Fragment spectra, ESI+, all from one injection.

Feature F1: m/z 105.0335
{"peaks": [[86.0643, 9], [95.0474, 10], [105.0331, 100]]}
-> Ion formula C7H5O+; adduct and structure open. This scan alone may not settle the call. Observed at 0.9 min.

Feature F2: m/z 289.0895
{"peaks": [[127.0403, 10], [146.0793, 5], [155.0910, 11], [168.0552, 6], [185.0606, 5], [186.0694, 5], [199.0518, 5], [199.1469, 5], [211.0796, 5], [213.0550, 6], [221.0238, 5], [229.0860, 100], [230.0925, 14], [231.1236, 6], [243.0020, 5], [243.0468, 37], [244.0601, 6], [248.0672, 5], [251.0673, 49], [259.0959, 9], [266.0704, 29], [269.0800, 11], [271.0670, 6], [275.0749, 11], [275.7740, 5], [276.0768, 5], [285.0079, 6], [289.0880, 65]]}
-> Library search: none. No formula scored well. Neutral losses: C2H6O to 243.0468. Observed at 0.9 min.

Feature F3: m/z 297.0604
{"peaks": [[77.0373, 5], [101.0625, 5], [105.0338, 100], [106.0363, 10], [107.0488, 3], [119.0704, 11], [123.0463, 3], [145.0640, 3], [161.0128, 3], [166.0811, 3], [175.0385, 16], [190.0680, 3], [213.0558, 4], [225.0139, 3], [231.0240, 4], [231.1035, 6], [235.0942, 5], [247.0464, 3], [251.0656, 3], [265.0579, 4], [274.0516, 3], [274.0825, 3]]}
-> Ion formula probably C13H13O8+. Estimated probability 0.68. Observed at 1.0 min.
Annotated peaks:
- 175.0385 C10H7O3+ (C3H6O5 lost)
- 105.0338 C7H5O+ (C6H8O7 lost)

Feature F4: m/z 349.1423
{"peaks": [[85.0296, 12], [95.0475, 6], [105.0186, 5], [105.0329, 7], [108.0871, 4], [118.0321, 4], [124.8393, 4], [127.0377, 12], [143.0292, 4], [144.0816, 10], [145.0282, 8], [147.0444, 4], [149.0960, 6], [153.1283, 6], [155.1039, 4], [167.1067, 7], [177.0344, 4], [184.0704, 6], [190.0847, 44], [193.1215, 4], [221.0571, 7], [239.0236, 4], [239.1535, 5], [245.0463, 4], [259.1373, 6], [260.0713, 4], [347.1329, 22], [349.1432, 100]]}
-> Ion formula probably C20H22NaO4+. This ion alone may not settle the call. Observed at 1.1 min.

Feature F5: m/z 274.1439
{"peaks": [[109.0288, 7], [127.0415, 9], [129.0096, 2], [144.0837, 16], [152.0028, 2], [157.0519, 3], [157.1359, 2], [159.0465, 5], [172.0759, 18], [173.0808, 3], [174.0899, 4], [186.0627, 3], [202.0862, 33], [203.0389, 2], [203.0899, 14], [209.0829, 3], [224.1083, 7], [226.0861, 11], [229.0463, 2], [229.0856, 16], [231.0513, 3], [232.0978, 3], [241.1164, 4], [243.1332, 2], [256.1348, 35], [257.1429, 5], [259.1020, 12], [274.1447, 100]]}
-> Ion formula C16H20NO3+; adduct and structure open. Observed at 1.1 min.

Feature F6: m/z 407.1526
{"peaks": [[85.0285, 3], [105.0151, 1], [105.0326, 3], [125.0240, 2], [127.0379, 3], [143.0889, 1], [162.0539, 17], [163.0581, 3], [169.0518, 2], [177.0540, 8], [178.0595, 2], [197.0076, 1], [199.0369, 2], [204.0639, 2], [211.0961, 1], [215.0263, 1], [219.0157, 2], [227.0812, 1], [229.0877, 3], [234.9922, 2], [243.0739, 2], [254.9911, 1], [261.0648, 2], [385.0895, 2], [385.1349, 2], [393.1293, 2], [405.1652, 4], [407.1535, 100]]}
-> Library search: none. No formula scored well. By mass alone: 125.0240 C6H5O3+, 85.0285 C4H5O2+. Observed at 1.1 min.

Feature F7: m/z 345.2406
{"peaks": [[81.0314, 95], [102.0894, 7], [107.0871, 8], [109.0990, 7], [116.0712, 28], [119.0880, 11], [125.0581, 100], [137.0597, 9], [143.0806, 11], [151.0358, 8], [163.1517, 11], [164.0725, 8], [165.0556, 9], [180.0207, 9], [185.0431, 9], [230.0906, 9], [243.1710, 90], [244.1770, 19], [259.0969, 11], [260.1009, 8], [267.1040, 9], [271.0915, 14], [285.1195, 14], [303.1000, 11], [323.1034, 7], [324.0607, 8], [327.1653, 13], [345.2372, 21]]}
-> Ion formula probably C20H34NaO3+. This scan alone may not settle the call. Observed at 1.0 min.

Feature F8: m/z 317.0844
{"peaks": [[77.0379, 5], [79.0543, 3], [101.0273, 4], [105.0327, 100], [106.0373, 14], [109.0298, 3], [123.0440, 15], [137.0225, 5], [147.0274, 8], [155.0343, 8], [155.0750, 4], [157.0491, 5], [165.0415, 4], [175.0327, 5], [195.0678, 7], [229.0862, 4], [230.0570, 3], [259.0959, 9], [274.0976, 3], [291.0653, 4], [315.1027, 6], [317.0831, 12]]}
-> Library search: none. No formula scored well. By mass alone: 155.0343 C7H7O4+, 123.0440 C7H7O2+. Observed at 0.9 min.

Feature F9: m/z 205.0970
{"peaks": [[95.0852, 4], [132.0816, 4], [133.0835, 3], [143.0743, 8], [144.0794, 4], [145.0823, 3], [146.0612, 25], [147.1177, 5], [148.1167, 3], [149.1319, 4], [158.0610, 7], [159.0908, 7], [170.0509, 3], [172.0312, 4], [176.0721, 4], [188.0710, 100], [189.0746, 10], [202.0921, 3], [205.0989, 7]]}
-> Likely formula C11H12N2O2 ([M+H]+, ion C11H13N2O2+). This scan alone may not settle the call. Estimated probability 0.84. Observed at 1.0 min.
Annotated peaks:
- 205.0989 C11H13N2O2+ precursor
- 188.0710 C11H10NO2+ (NH3 lost)
- 159.0908 C10H11N2+ (CH2O2 lost)
- 158.0610 C10H8NO+ (CH5NO lost)
- 132.0816 C9H10N+ (C2H3NO2 lost)
Chance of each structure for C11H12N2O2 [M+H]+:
- Tryptophan, NC(Cc1c[nH]c2ccccc12)C(=O)O, p=0.32
- other, p=0.68

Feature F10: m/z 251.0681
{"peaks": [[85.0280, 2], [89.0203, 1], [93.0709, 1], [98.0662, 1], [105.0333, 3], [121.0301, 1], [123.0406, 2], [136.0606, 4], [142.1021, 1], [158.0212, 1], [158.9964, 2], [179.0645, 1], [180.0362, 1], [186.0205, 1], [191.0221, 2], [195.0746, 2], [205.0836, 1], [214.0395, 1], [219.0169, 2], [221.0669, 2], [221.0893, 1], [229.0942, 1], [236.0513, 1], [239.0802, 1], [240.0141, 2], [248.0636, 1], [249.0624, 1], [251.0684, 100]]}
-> Ion formula probably C14H12NaO3+. Possibly formed in the source. Observed at 0.9 min.

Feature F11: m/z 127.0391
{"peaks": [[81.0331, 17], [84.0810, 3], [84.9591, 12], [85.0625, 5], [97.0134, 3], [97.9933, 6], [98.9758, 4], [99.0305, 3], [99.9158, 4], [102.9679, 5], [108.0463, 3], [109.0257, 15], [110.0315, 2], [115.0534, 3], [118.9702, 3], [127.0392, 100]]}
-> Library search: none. No formula scored well. Neutral losses: CH2O2 to 81.0331. Observed at 1.1 min.

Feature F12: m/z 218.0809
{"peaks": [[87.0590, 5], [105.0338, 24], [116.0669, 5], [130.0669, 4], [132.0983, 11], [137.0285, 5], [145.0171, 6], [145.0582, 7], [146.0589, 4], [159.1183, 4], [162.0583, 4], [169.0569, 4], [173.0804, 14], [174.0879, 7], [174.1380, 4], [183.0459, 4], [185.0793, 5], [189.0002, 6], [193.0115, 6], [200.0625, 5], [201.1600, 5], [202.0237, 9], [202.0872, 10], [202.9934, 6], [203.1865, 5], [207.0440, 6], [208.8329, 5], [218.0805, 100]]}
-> Ion formula probably C12H12NO3+. This scan alone may not settle the call. Observed at 0.8 min.

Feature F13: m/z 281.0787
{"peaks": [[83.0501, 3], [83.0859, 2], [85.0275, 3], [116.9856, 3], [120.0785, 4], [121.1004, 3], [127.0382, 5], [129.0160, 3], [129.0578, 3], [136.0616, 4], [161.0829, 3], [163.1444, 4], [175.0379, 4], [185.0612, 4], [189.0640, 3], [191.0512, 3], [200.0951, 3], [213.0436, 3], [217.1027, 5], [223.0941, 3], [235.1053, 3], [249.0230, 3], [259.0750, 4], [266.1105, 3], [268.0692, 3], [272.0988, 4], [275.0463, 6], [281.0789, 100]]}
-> Ion formula probably C15H14NaO4+. This scan alone may not settle the call. Observed at 1.0 min.

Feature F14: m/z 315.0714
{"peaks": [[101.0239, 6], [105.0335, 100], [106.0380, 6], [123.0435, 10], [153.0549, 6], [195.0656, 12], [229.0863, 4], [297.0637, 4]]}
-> [M+H]+ of C13H14O9; best candidate, uncertain: 2-benzoyloxy-3,4,5-trihydroxyhexanedioic acid, O=C(OC(C(=O)O)C(O)C(O)C(O)C(=O)O)c1ccccc1. Estimated probability 0.62. Observed at 1.2 min.
Annotated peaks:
- 195.0656 C10H11O4+ (C3H4O5 lost)
- 153.0549 C8H9O3+ (C5H6O6 lost)
- 123.0435 C7H7O2+ (C6H8O7 lost)
- 105.0335 C7H5O+
- 101.0239 C4H5O3+
Chance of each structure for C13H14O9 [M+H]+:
- 2-benzoyloxy-3,4,5-trihydroxyhexanedioic acid, O=C(OC(C(=O)O)C(O)C(O)C(O)C(=O)O)c1ccccc1, p=0.62
- other, p=0.38

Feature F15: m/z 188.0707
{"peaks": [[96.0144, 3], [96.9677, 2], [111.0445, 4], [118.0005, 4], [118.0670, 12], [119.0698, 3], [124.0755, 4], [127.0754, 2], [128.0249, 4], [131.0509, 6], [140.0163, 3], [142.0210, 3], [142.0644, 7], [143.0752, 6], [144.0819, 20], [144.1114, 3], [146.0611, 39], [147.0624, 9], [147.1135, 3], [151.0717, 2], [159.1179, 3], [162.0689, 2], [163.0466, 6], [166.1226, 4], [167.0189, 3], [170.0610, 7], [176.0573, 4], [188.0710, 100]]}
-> Ion formula C11H10NO2+; adduct and structure open. Observed at 1.2 min.

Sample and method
Organism: Citrus sinensis
Instrument: maXis 4G
Study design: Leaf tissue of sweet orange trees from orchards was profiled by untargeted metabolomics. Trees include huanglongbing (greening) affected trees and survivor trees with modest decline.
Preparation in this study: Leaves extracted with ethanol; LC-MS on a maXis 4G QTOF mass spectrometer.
Method: maXis 4G LC-MS
Extract: ethanol
Material: leaf
Study: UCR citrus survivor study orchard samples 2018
